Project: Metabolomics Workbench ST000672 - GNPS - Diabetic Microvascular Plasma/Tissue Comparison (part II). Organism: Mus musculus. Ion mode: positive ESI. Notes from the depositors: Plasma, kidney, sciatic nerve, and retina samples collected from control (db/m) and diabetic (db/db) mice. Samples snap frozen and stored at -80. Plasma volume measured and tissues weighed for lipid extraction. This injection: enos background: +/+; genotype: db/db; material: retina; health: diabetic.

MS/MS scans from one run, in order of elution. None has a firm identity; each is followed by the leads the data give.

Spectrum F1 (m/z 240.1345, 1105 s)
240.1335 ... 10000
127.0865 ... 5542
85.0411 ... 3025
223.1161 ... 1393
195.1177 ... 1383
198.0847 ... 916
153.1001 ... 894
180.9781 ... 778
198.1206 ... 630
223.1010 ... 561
Unknown.

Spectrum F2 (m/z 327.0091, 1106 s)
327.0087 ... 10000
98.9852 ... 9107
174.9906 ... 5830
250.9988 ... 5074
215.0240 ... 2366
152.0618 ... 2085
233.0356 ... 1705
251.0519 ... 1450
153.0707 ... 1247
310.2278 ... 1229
Tentative composition C9H19Cl3O4P+. This scan alone may not settle the call.

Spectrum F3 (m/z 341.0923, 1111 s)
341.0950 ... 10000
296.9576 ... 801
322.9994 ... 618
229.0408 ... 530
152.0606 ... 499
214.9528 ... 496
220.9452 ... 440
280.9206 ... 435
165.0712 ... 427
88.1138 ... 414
Tentative composition C19H18O4P+.

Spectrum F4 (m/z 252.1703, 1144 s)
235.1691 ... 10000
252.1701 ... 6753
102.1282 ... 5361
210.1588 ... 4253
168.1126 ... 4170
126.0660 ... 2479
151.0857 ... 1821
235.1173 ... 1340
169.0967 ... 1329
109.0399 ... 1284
Fragments with one fitting formula: 126.0660 C5H8N3O+, 109.0399 C5H5N2O+, 102.1282 C6H16N+.
